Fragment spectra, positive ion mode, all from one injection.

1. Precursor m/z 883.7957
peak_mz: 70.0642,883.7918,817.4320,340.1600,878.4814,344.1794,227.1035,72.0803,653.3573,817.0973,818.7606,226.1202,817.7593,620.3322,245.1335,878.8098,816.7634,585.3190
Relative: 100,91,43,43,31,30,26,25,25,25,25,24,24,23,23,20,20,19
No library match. No formula scored well. Low-mass fragments fit 72.0803 C4H10N+. RT 672 s.

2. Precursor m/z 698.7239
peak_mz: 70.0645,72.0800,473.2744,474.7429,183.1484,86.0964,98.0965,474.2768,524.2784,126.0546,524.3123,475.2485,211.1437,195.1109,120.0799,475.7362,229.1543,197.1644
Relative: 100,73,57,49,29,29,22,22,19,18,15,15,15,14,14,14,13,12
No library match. No formula scored well. Low-mass fragments fit 126.0546 C6H8NO2+, 98.0965 C6H12N+, 86.0964 C5H12N+. Commonly read as 86.0964 (leucine or isoleucine immonium), though other structures fit. RT 676 s.

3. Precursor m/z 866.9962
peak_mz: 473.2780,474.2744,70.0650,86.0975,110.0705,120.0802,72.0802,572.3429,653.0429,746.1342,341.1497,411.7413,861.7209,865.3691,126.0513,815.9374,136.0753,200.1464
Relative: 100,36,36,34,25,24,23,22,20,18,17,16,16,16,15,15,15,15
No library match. No formula scored well. Low-mass fragments fit 136.0753 C8H10NO+, 120.0802 C8H10N+, 72.0802 C4H10N+, 70.0650 C4H8N+. Commonly read as 136.0753 (tyrosine immonium), 120.0802 (phenylalanine immonium), 70.0650 (proline immonium), though other structures fit. RT 681 s.

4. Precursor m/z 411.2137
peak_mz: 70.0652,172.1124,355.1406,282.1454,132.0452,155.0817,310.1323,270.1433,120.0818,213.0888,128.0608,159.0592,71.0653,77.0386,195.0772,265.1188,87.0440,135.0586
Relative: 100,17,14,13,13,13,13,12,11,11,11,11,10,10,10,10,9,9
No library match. No formula scored well. Low-mass fragments fit 172.1124 C12H14N+, 155.0817 C7H11N2O2+, 87.0440 C4H7O2+, 77.0386 C6H5+, 70.0652 C4H8N+. Commonly read as 70.0652 (proline immonium), though other structures fit. RT 682 s.

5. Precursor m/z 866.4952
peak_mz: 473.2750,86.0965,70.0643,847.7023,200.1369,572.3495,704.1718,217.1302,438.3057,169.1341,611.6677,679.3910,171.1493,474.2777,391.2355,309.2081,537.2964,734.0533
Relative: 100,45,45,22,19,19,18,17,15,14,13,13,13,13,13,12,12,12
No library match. No formula scored well. Low-mass fragments fit 171.1493 C9H19N2O+, 169.1341 C9H17N2O+, 86.0965 C5H12N+. Commonly read as 86.0965 (leucine or isoleucine immonium), though other structures fit. RT 682 s.

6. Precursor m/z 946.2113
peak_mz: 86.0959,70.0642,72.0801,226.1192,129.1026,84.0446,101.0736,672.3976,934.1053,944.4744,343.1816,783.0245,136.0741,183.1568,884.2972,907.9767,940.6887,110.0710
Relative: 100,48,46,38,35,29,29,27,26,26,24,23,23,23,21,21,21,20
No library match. No formula scored well. Low-mass fragments fit 129.1026 C6H13N2O+, 110.0710 C5H8N3+, 86.0959 C5H12N+, 84.0446 C4H6NO+. Commonly read as 110.0710 (histidine immonium), 86.0959 (leucine or isoleucine immonium), 84.0446 (glutamate or glutamine fragment), though other structures fit. RT 688 s.

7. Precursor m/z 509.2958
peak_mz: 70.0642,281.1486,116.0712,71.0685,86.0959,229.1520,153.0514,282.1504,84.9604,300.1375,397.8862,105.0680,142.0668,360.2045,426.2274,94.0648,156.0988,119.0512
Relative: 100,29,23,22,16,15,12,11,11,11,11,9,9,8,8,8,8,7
Likely formula C25H40N4O7 ([M+H]+, ion C25H41N4O7+). A better scan would help confirm this. RT 694 s.
Peaks:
- 70.0642 = C4H8N+
- 86.0959 = C5H12N+
- 94.0648 = C6H8N+
- 116.0712 = C5H10NO2+
- 153.0514 = C3H9N2O5+
- 281.1486 = C14H21N2O4+

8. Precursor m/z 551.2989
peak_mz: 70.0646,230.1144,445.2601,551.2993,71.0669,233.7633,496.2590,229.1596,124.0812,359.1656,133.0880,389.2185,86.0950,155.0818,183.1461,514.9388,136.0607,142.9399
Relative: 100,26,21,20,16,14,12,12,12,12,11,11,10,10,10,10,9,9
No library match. No formula scored well. Low-mass fragments fit 155.0818 C7H11N2O2+, 70.0646 C4H8N+. Commonly read as 70.0646 (proline immonium), though other structures fit. RT 696 s.

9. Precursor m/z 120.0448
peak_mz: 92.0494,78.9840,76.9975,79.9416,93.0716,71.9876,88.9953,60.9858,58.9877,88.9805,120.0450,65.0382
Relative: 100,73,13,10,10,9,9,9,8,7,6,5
Tentative composition C7H6NO+. A better scan would help confirm this. RT 700 s.
Peaks:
- 65.0382 = C5H5+ (loss of C2HNO)
- 92.0494 = C6H6N+ (loss of CO)
- 120.0450 = C7H6NO+ precursor

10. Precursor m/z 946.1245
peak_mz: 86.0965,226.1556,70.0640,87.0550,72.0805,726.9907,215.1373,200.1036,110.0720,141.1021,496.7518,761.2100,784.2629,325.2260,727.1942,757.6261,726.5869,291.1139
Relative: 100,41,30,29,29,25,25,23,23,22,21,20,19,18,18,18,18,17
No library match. No formula scored well. Low-mass fragments fit 141.1021 C7H13N2O+, 87.0550 C3H7N2O+, 86.0965 C5H12N+, 72.0805 C4H10N+. Commonly read as 86.0965 (leucine or isoleucine immonium), though other structures fit. RT 701 s.

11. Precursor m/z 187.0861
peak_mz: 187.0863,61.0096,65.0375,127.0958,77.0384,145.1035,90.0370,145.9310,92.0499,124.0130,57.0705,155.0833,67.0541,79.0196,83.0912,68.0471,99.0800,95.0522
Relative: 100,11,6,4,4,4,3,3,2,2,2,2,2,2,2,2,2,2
The ion is C11H11N2O+. A better scan would help confirm this. RT 701 s.

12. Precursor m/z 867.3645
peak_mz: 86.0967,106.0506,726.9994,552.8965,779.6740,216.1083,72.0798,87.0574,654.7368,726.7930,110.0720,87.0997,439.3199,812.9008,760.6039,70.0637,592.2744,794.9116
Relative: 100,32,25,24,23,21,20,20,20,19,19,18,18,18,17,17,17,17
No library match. No formula scored well. Low-mass fragments fit 86.0967 C5H12N+. Commonly read as 86.0967 (leucine or isoleucine immonium), though other structures fit. RT 701 s.

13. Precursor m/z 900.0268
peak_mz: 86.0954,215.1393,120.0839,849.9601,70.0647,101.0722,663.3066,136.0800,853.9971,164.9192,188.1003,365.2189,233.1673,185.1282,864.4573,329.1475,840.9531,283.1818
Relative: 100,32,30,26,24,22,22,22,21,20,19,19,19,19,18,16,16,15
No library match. No formula scored well. Mass differences fit C3H9N to 840.9531. Low-mass fragments fit 70.0647 C4H8N+. Commonly read as 70.0647 (proline immonium), though other structures fit. RT 717 s.

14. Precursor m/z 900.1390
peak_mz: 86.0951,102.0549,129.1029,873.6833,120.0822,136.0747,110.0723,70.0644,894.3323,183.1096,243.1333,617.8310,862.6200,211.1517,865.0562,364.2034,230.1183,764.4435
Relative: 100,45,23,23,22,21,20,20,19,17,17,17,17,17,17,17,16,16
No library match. No formula scored well. Low-mass fragments fit 129.1029 C6H13N2O+, 102.0549 C4H8NO2+. RT 718 s.

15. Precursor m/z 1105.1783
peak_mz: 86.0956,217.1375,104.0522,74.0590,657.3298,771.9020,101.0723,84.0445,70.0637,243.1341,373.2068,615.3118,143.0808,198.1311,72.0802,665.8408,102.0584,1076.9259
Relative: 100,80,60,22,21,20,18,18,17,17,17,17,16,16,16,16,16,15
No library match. No formula scored well. Low-mass fragments fit 84.0445 C4H6NO+, 72.0802 C4H10N+. Commonly read as 84.0445 (glutamate or glutamine fragment), though other structures fit. RT 719 s.

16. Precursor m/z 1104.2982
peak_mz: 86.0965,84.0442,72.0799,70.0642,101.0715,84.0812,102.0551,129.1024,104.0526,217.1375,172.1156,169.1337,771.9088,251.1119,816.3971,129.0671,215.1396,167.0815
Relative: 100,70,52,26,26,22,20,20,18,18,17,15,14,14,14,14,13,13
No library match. No formula scored well. Low-mass fragments fit 169.1337 C9H17N2O+, 167.0815 C8H11N2O2+, 129.1024 C6H13N2O+, 102.0551 C4H8NO2+, 101.0715 C4H9N2O+, 86.0965 C5H12N+, 84.0812 C5H10N+, 84.0442 C4H6NO+. Commonly read as 86.0965 (leucine or isoleucine immonium), 84.0812 (lysine or pipecolate immonium), 84.0442 (glutamate or glutamine fragment), though other structures fit. RT 720 s.

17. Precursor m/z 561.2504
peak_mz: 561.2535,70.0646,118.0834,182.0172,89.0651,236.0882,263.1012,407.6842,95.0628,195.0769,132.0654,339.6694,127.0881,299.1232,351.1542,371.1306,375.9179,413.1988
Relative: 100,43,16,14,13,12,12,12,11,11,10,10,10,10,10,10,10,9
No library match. No formula scored well. Low-mass fragments fit 132.0654 C5H10NO3+, 70.0646 C4H8N+. Commonly read as 70.0646 (proline immonium), though other structures fit. RT 725 s.

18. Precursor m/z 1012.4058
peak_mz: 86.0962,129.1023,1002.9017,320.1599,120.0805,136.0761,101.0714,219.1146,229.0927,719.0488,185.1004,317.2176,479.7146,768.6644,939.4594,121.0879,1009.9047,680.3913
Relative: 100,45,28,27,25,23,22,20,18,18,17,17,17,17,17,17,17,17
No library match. No formula scored well. Low-mass fragments fit 136.0761 C8H10NO+, 129.1023 C6H13N2O+, 120.0805 C8H10N+, 101.0714 C4H9N2O+, 86.0962 C5H12N+. Commonly read as 136.0761 (tyrosine immonium), 120.0805 (phenylalanine immonium), 86.0962 (leucine or isoleucine immonium), though other structures fit. RT 727 s.

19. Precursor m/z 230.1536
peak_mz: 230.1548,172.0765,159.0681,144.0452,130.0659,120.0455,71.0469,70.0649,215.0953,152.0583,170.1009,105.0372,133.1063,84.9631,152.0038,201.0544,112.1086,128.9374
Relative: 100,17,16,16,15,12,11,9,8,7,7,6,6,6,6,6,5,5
Likely formula C15H19NO ([M+H]+, ion C15H20NO+). RT 729 s.

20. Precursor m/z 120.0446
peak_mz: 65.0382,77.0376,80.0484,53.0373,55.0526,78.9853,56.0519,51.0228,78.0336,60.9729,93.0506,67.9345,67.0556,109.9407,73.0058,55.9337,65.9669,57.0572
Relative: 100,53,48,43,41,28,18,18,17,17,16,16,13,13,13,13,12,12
Likely formula C7H5NO ([M+H]+, ion C7H6NO+). RT 733 s.

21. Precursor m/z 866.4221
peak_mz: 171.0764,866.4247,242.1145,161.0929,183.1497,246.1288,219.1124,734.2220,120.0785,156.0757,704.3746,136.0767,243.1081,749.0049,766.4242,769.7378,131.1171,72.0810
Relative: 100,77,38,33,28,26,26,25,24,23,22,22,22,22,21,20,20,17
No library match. No formula scored well. Low-mass fragments fit 171.0764 C7H11N2O3+, 72.0810 C4H10N+. RT 738 s.

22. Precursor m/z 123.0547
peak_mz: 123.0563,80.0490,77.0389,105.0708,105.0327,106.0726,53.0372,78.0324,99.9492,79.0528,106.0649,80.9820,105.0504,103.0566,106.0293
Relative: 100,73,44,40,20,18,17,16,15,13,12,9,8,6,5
Tentative composition C6H7N2O+. A better scan would help confirm this. RT 747 s.

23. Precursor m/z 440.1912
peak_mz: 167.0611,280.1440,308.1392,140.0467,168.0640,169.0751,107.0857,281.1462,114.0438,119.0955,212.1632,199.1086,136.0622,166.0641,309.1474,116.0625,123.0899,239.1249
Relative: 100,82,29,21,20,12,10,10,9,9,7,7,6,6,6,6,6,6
Tentative composition C22H26N5O5+. A better scan would help confirm this. RT 751 s.
Peaks:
- 107.0857 = C8H11+
- 136.0622 = C5H6N5+
- 140.0467 = C7H8O3+•
- 167.0611 = C11H7N2+
- 169.0751 = C11H9N2+
- 199.1086 = C9H15N2O3+
- 280.1440 = C17H18N3O+
- 308.1392 = C18H18N3O2+

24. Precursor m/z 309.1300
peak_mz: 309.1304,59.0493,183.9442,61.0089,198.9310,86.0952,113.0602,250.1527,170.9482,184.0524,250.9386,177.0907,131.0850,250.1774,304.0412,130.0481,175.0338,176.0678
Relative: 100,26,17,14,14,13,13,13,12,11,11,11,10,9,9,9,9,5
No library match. No formula scored well. Low-mass fragments fit 131.0850 C10H11+, 113.0602 C6H9O2+, 59.0493 C3H7O+. RT 769 s.

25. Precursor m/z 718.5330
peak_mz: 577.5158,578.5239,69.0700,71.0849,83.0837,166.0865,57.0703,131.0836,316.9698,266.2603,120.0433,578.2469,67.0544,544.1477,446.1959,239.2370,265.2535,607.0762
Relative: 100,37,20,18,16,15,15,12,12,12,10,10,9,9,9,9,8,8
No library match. No formula scored well. Mass differences fit C2H8NO4P to 577.5158. Low-mass fragments fit 166.0865 C9H12NO2+, 69.0700 C5H9+, 67.0544 C5H7+, 57.0703 C4H9+. RT 771 s.

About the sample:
Species: Pseudomonas aeruginosa
Mass spectrometer: timsTOF Pro
Sample metadata: extract: methanol; material: bacterial cell pellet; time: grown to OD600 about 2; method: reversed-phase C18 LC-MS, ESI positive, timsTOF Pro; medium: LB medium; strain: isolate ESP083
Dataset: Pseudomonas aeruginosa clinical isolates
